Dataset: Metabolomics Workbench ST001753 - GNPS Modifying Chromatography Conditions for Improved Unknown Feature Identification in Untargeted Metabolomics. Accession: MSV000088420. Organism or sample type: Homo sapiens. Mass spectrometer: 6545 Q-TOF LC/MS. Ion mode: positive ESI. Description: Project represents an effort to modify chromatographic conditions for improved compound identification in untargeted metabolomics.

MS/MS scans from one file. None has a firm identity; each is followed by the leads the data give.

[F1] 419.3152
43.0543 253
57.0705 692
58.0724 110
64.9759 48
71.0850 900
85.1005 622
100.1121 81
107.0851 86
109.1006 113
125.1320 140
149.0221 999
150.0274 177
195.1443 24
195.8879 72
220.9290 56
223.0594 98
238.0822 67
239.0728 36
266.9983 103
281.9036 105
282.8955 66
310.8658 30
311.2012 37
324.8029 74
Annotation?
Tentatively Diisononyl phthalate, CC(C)CCCCCCOC(=O)c1ccccc1C(=O)OCCCCCCC(C)C or a related isomer (C26H42O4, [M+H]+). Class: Benzene and substituted derivatives. (p = 0.67).
Assigned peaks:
- 149.0221 = C8H5O3+
- 125.1320 = C9H17+
- 109.1006 = C8H13+
- 107.0851 = C8H11+
- 85.1005 = C6H13+
- 71.0850 = C5H11+
- 57.0705 = C4H9+
- 43.0543 = C3H7+
Structure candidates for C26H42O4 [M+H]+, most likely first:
- Diisononyl phthalate, CC(C)CCCCCCOC(=O)c1ccccc1C(=O)OCCCCCCC(C)C: 0.67
- Bis(3,5,5-trimethylhexyl) phthalate, CC(CCOC(=O)c1ccccc1C(=O)OCCC(C)CC(C)(C)C)CC(C)(C)C: 0.08
- something else: 0.25

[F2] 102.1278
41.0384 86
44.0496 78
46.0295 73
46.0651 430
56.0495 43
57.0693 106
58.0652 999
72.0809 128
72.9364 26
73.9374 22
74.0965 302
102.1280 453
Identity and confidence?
[M+H]+ of C6H15N, probably Triethylamine, CCN(CC)CC. Class: Organonitrogen compounds. (p = 0.80).
Assigned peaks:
- 102.1280 = C6H16N+ (precursor)
- 74.0965 = C4H12N+ (C2H4 lost)
- 72.0809 = C4H10N+ (C2H6 lost)
- 58.0652 = C3H8N+ (C3H8 lost)
- 57.0693 = C4H9+ (C2H7N lost)
- 46.0651 = C2H8N+ (C4H8 lost)
- 44.0496 = C2H6N+ (C4H10 lost)
- 41.0384 = C3H5+ (C3H11N lost)
Structure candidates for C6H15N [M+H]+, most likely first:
- Triethylamine, CCN(CC)CC: 0.80
- something else: 0.20

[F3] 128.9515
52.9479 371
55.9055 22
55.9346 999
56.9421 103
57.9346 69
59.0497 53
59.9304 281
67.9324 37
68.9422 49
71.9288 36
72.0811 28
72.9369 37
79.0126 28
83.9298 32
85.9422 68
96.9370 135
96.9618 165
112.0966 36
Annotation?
Reads as inorganic or metal-containing ion. (p = 0.80)

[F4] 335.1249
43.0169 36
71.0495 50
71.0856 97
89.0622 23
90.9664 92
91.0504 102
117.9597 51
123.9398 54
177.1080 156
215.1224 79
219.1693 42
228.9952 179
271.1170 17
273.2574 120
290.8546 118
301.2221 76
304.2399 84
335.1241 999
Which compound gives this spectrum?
Fragments with one fitting formula: 71.0856 C5H11+, 71.0495 C4H7O+, 43.0169 C2H3O+. No formula scored well. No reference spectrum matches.

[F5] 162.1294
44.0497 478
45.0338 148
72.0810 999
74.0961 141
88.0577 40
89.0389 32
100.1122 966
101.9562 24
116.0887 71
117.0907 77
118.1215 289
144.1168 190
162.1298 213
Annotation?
Fragments with one fitting formula: 100.1122 C6H14N+, 74.0961 C4H12N+, 72.0810 C4H10N+, 44.0497 C2H6N+. No formula scored well. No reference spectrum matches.

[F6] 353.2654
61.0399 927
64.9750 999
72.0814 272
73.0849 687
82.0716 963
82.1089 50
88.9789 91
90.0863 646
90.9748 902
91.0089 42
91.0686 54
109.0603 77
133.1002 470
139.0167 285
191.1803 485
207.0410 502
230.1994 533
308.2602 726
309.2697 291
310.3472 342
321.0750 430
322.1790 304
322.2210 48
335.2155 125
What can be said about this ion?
Fragments with one fitting formula: 133.1002 C10H13+, 72.0814 C4H10N+. No formula scored well. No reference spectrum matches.

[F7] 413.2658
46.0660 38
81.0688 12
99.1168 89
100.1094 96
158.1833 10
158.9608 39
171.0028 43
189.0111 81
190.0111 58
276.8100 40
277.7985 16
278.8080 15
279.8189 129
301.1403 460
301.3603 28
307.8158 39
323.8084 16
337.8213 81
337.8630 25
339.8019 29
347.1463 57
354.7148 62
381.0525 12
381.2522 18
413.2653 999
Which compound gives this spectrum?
Tentatively Dioctyl Phthalate, CCCCCCCCOC(=O)c1ccccc1C(=O)OCCCCCCCC or a related isomer (C24H38O4, [M+Na]+).

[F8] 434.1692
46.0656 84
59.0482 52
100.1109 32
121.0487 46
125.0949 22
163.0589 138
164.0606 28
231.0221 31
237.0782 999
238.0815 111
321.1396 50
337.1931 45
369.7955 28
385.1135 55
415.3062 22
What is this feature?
Fragments with one fitting formula: 59.0482 C3H7O+, 46.0656 C2H8N+. No formula scored well. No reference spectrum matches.

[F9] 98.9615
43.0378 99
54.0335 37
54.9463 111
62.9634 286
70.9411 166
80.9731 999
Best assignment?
Reads as inorganic or metal-containing ion. (p = 0.80)

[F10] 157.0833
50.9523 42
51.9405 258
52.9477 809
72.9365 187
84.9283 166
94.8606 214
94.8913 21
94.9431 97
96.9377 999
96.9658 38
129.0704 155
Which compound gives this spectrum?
Reads as inorganic or metal-containing ion. (p = 0.80)

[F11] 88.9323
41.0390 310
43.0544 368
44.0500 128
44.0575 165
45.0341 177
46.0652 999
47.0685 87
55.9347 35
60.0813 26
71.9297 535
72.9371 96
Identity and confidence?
Probably not a sample metabolite as such: iron adduct ion, FeHO2+. (p = 0.97)

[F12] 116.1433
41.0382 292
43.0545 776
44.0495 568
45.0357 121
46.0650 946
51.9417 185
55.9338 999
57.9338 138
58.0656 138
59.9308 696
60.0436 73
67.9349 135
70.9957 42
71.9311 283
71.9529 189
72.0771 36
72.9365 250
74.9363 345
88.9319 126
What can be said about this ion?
Ion C7H18N+, likely [M+H]+ of C7H17N; structure open. Some main peaks are unassigned, so the spectrum may be mixed.

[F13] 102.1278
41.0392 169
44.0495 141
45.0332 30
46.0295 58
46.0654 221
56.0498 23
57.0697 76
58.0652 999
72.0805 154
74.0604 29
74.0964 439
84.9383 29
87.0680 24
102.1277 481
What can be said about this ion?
[M+H]+ of C6H15N, probably Triethylamine, CCN(CC)CC. Class: Organonitrogen compounds. (p = 0.80).
Assigned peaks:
- 102.1277 = C6H16N+ (precursor)
- 74.0964 = C4H12N+ (C2H4 lost)
- 72.0805 = C4H10N+ (C2H6 lost)
- 58.0652 = C3H8N+ (C3H8 lost)
- 57.0697 = C4H9+ (C2H7N lost)
- 46.0654 = C2H8N+ (C4H8 lost)
- 44.0495 = C2H6N+ (C4H10 lost)
- 41.0392 = C3H5+ (C3H11N lost)
Structure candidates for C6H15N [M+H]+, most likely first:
- Triethylamine, CCN(CC)CC: 0.80
- something else: 0.20

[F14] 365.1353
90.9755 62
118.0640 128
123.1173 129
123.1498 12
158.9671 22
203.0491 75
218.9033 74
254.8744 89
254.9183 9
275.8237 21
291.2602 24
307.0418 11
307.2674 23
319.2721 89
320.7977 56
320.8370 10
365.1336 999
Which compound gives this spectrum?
Fragments with one fitting formula: 123.1173 C9H15+, 118.0640 C8H8N+. No formula scored well. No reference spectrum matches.

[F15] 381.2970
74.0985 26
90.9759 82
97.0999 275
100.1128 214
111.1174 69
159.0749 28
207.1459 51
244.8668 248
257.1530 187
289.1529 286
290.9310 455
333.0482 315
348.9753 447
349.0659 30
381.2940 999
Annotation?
Fragments with one fitting formula: 111.1174 C8H15+, 100.1128 C6H14N+. No formula scored well. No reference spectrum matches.

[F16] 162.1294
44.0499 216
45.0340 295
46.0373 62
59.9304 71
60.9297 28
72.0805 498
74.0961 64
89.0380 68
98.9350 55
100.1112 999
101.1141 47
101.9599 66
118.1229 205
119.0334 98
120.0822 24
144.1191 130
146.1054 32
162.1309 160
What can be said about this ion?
Neutral losses: H2O to 144.1191. Fragments with one fitting formula: 100.1112 C6H14N+, 74.0961 C4H12N+, 72.0805 C4H10N+, 44.0499 C2H6N+. No formula scored well. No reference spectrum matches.
